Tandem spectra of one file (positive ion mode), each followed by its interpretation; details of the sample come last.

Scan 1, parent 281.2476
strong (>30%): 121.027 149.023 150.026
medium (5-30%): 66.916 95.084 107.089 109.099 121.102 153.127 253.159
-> Unknown. Elutes at 2.7 min.

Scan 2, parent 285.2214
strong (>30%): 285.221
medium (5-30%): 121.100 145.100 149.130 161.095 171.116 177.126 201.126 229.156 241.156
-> Best ion formula, uncertain: C20H29O+. Elutes at 2.8 min.
Peaks: 121.100 C9H13+ (loss of C11H16O); 145.100 C11H13+ (loss of C9H16O); 161.095 C11H13O+ (loss of C9H16); 171.116 C13H15+ (loss of C7H14O); 177.126 C12H17O+ (loss of C8H12); 201.126 C14H17O+ (loss of C6H12); 241.156 C17H21O+ (loss of C3H8); 285.221 C20H29O+ (precursor)

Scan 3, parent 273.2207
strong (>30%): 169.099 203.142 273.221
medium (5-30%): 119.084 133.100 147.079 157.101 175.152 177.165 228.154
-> Ion C19H29O+, likely [M+H]+ of C19H28O; structure open. Elutes at 2.8 min.
Peaks: 119.084 C9H11+ (loss of C10H18O); 133.100 C10H13+ (loss of C9H16O); 147.079 C10H11O+ (loss of C9H18); 157.101 C12H13+ (loss of C7H16O); 177.165 C13H21+ (loss of C6H8O); 203.142 C14H19O+ (loss of C5H10); 273.221 C19H29O+ (precursor)

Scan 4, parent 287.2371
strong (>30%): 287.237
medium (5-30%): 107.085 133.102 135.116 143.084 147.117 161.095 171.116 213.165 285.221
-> Ion formula C20H31O+; adduct and structure open. Elutes at 2.9 min.
Peaks: 107.085 C8H11+ (loss of C12H20O); 133.102 C10H13+ (loss of C10H18O); 135.116 C10H15+ (loss of C10H16O); 143.084 C11H11+ (loss of C9H20O); 147.117 C11H15+ (loss of C9H16O); 161.095 C11H13O+ (loss of C9H18); 171.116 C13H15+ (loss of C7H16O); 213.165 C16H21+ (loss of C4H10O); 287.237 C20H31O+ (precursor)

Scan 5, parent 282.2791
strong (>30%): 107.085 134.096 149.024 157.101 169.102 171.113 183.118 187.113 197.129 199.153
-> Best ion formula, uncertain: C18H36NO+. A better scan would help confirm this. Much of the strong signal is not assigned to this ion. Elutes at 2.9 min.

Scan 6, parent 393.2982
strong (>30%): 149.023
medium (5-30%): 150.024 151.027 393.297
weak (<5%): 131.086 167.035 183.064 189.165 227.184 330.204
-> Best ion formula, uncertain: C22H42NaO4+. A better scan would help confirm this. Elutes at 3.0 min.

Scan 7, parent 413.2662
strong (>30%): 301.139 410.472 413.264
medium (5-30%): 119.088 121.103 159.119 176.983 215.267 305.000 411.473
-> Ion formula C24H38NaO4+; adduct and structure open. A better scan would help confirm this. Much of the strong signal is not assigned to this ion. Elutes at 3.1 min.

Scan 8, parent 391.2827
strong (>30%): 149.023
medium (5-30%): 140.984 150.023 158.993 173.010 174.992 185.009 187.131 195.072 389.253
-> Best ion formula, uncertain: C24H39O4+. A better scan would help confirm this. Much of the strong signal is not assigned to this ion. Elutes at 3.1 min.

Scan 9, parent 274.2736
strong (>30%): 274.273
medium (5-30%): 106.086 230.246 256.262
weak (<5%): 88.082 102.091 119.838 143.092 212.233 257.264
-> Ion C16H36NO2+, likely [M+H]+ of C16H35NO2; structure open. Elutes at 6.0 min.
Peaks: 102.091 C5H12NO+ (loss of C11H24O); 106.086 C4H12NO2+ (loss of C12H24); 230.246 C14H32NO+ (loss of C2H4O); 256.262 C16H34NO+ (loss of H2O); 274.273 C16H36NO2+ (precursor)

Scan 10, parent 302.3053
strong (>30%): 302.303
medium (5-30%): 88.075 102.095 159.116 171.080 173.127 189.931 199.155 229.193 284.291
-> Best ion formula, uncertain: C18H40NO2+. Elutes at 6.2 min.

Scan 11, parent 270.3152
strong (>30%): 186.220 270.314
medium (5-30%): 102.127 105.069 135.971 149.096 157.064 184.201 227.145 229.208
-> Best ion formula, uncertain: C18H40N+. Elutes at 6.2 min.

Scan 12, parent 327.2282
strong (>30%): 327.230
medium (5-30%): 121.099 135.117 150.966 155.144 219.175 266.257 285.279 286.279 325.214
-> Best ion formula, uncertain: C20H32NaO2+. This ion alone may not settle the call. Elutes at 6.5 min.

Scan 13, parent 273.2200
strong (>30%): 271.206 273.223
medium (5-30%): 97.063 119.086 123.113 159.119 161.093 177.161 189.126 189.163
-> Best ion formula, uncertain: C19H29O+. Much of the strong signal is not assigned to this ion. Elutes at 6.8 min.

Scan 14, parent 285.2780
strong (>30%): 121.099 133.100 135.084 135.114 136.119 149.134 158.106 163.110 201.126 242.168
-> Best ion formula, uncertain: C18H37O2+. A better scan would help confirm this. Elutes at 6.8 min.

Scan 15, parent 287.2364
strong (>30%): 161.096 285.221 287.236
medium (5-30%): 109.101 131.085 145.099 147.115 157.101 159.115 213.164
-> Ion formula C20H31O+; adduct and structure open. Elutes at 6.9 min.
Peaks: 109.101 C8H13+ (loss of C12H18O); 131.085 C10H11+ (loss of C10H20O); 145.099 C11H13+ (loss of C9H18O); 157.101 C12H13+ (loss of C8H18O); 159.115 C12H15+ (loss of C8H16O); 161.096 C11H13O+ (loss of C9H18); 213.164 C16H21+ (loss of C4H10O); 287.236 C20H31O+ (precursor)

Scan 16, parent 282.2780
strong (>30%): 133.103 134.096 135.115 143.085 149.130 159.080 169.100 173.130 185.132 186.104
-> Best ion formula, uncertain: C18H36NO+. A better scan would help confirm this. Much of the strong signal is not assigned to this ion. Elutes at 6.9 min.

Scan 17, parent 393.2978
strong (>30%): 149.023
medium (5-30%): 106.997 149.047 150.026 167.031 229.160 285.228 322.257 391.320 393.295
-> Best ion formula, uncertain: C22H42NaO4+. A better scan would help confirm this. Elutes at 7.0 min.

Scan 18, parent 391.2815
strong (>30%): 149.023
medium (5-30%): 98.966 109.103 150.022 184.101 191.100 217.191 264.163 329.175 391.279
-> Best ion formula, uncertain: C24H39O4+. A better scan would help confirm this. Much of the strong signal is not assigned to this ion. Elutes at 7.1 min.

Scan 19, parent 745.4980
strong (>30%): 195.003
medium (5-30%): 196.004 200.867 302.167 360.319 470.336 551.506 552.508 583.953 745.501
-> Ion C38H75NaO10P+, likely [M+Na]+ of C38H75O10P; structure open. Elutes at 7.2 min.

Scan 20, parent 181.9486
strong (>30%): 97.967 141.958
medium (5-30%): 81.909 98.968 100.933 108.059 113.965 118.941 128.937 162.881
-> Likely inorganic or metal-containing ion. A better scan would help confirm this. Elutes at 8.9 min.

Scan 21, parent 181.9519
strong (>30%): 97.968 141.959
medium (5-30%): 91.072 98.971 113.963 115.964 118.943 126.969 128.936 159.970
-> Likely inorganic or metal-containing ion. Elutes at 8.9 min.

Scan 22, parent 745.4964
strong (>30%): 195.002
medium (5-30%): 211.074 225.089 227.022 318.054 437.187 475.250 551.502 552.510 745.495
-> Ion C38H75NaO10P+, likely [M+Na]+ of C38H75O10P; structure open. Elutes at 10.4 min.
Peaks: 195.002 C3H9NaO6P+; 437.187 C17H35NaO9P+; 745.495 C38H75NaO10P+ (precursor)

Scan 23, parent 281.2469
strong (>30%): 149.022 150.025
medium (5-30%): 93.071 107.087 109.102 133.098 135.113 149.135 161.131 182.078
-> By mass alone: 107.087 C8H11+, 93.071 C7H9+. Elutes at 10.7 min.

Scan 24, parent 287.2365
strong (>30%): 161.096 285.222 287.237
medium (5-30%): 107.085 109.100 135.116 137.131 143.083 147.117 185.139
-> Ion formula C20H31O+; adduct and structure open. Elutes at 10.9 min.
Peaks: 107.085 C8H11+ (loss of C12H20O); 109.100 C8H13+ (loss of C12H18O); 135.116 C10H15+ (loss of C10H16O); 137.131 C10H17+ (loss of C10H14O); 147.117 C11H15+ (loss of C9H16O); 161.096 C11H13O+ (loss of C9H18); 287.237 C20H31O+ (precursor)

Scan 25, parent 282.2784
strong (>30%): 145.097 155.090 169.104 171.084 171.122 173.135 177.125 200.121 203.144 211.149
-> Best ion formula, uncertain: C18H36NO+. A better scan would help confirm this. Much of the strong signal is not assigned to this ion. Elutes at 10.9 min.

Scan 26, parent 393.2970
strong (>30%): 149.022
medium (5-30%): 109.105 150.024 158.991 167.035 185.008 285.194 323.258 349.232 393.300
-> Best ion formula, uncertain: C22H42NaO4+. A better scan would help confirm this. Elutes at 11.0 min.

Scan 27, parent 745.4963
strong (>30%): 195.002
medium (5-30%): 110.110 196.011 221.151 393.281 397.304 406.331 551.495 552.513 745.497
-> Best ion formula, uncertain: C38H75NaO10P+. Elutes at 11.2 min.
Peaks: 195.002 C3H9NaO6P+; 745.497 C38H75NaO10P+ (precursor)

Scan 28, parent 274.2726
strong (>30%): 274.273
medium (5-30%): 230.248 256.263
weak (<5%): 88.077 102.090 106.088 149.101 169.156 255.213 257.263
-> Best ion formula, uncertain: C16H36NO2+. Elutes at 14.0 min.
Candidates, with the chance of each: Palmitic acid, CCCCCCCCCCCCCCCC(=O)O as [M+NH4]+: 0.19; Lauryldiethanolamine, CCCCCCCCCCCCN(CCO)CCO as [M+H]+: 0.08; none of these: 0.73
Peaks: 88.077 C4H10NO+ (loss of C12H26O); 102.090 C5H12NO+ (loss of C11H24O); 106.088 C4H12NO2+ (loss of C12H24); 230.248 C14H32NO+ (loss of C2H4O); 256.263 C16H34NO+ (loss of H2O); 274.273 C16H36NO2+ (precursor)

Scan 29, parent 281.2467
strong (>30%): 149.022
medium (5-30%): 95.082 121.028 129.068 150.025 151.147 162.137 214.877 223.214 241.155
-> Unassigned. Elutes at 14.6 min.

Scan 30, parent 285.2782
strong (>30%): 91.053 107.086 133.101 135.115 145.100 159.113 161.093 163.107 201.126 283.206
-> Best ion formula, uncertain: C18H37O2+. A better scan would help confirm this. Much of the strong signal is not assigned to this ion. Elutes at 14.8 min.

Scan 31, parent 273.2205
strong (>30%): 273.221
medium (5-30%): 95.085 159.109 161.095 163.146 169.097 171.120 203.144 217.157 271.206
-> Best ion formula, uncertain: C19H29O+. Elutes at 14.8 min.

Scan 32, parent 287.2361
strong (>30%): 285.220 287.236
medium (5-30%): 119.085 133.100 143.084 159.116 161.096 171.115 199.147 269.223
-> Ion formula C20H31O+; adduct and structure open. Elutes at 14.9 min.
Peaks: 119.085 C9H11+ (loss of C11H20O); 133.100 C10H13+ (loss of C10H18O); 143.084 C11H11+ (loss of C9H20O); 159.116 C12H15+ (loss of C8H16O); 161.096 C11H13O+ (loss of C9H18); 171.115 C13H15+ (loss of C7H16O); 199.147 C15H19+ (loss of C5H12O); 287.236 C20H31O+ (precursor)

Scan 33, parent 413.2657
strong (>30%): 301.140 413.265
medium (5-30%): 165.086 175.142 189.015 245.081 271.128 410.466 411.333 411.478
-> Best ion formula, uncertain: C24H38NaO4+. Elutes at 15.0 min.

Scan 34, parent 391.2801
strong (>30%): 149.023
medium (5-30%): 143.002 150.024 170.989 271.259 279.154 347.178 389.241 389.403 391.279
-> Best ion formula, uncertain: C24H39O4+. A better scan would help confirm this. Elutes at 15.1 min.

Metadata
Acquired on: maXis
Run details: run type: blank
Title: Cave Bacteria Metabolic Profiling
